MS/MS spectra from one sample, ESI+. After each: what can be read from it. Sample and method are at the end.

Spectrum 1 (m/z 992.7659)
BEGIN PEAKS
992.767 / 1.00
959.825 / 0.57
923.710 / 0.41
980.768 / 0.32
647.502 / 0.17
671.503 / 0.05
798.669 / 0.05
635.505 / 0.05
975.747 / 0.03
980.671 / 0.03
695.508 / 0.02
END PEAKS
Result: Best ion formula, uncertain: C65H102NO6+. Likely class: Glycerolipids. Confidence 0.76. Eluted at 588 s.
Peak formulas, by exact mass: m/z 635.505 C42H67O4+; m/z 647.502 C43H67O4+; m/z 671.503 C45H67O4+; m/z 923.710 C61H95O6+ (C4H7N lost); m/z 975.747 C65H99O6+ (NH3 lost); m/z 992.767 C65H102NO6+ precursor

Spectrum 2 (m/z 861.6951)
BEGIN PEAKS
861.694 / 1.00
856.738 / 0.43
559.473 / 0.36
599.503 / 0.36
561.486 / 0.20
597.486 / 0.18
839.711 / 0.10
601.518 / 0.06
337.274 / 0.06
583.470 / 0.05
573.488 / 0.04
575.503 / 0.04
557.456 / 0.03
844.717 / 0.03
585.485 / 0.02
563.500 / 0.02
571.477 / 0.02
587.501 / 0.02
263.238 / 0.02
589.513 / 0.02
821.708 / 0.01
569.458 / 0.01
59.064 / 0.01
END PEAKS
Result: Ion formula C54H94NaO6+; adduct and structure open. Likely class: Glycerolipids. This ion alone may not settle the call. Confidence 0.95. Eluted at 592 s.
Peak formulas, by exact mass: m/z 337.274 C21H37O3+; m/z 563.500 C34H68NaO4+; m/z 861.694 C54H94NaO6+ precursor

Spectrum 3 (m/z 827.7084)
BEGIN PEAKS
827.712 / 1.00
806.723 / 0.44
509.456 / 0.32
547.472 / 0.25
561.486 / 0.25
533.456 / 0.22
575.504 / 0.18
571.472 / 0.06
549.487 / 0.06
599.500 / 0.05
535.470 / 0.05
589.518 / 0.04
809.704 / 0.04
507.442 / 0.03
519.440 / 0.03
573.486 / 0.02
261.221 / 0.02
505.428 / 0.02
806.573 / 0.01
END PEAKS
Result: Best ion formula, uncertain: C53H95O6+. Confidence 0.79. Eluted at 596 s.
Peak formulas, by exact mass: m/z 261.221 C18H29O+; m/z 507.442 C32H59O4+; m/z 509.456 C32H61O4+; m/z 519.440 C33H59O4+; m/z 533.456 C34H61O4+; m/z 535.470 C34H63O4+; m/z 547.472 C35H63O4+; m/z 549.487 C35H65O4+; m/z 561.486 C36H65O4+; m/z 571.472 C37H63O4+; m/z 573.486 C37H65O4+; m/z 575.504 C37H67O4+; m/z 589.518 C38H69O4+; m/z 599.500 C39H67O4+; m/z 809.704 C53H93O5+ (H2O lost); m/z 827.712 C53H95O6+ precursor

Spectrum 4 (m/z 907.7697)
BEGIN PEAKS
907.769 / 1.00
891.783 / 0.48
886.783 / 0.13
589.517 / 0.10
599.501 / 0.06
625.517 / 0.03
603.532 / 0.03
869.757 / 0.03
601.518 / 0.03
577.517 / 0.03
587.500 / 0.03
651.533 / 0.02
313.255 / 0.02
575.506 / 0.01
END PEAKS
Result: Best ion formula, uncertain: C57H104NaO6+. Eluted at 618 s.

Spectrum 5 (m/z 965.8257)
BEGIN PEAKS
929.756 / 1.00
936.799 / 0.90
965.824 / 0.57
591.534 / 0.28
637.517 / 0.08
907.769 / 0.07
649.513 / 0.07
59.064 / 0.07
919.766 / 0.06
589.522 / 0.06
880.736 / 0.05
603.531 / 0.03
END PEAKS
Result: Ion formula C61H109N2O6+; adduct and structure open. This ion alone may not settle the call. Confidence 0.91. Eluted at 618 s.
Peak formulas, by exact mass: m/z 589.522 C38H69O4+; m/z 649.513 C38H69N2O6+; m/z 880.736 C56H98NO6+ (C5H11N lost); m/z 936.799 C60H106NO6+ (CH3N lost); m/z 965.824 C61H109N2O6+ precursor

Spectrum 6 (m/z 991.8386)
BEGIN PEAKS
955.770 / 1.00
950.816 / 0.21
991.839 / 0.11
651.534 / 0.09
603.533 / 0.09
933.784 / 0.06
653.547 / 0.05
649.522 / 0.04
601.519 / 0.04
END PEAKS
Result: Ion formula C63H111N2O6+; adduct and structure open. This ion alone may not settle the call. Some main peaks are unassigned, so the spectrum may be mixed. Eluted at 621 s.

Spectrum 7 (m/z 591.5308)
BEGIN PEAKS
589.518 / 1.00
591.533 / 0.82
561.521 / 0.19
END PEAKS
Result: Precursor loses CH2O to 561.521. Ranked ion formulas (unconfirmed): C38H71O4+ (score 0.24, explains 77%). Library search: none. Eluted at 629 s.

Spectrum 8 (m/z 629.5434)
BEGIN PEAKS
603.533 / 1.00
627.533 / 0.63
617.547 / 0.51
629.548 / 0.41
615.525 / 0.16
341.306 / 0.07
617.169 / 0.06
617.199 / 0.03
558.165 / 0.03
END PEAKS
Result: Likely inorganic or metal-containing ion. Confidence 0.80. Eluted at 630 s.

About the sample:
Source: Rattus norvegicus
Preparation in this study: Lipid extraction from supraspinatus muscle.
Setting: right shoulder
Time: 60 days after surgery
Material: supraspinatus muscle
Health: rotator cuff tear
Project: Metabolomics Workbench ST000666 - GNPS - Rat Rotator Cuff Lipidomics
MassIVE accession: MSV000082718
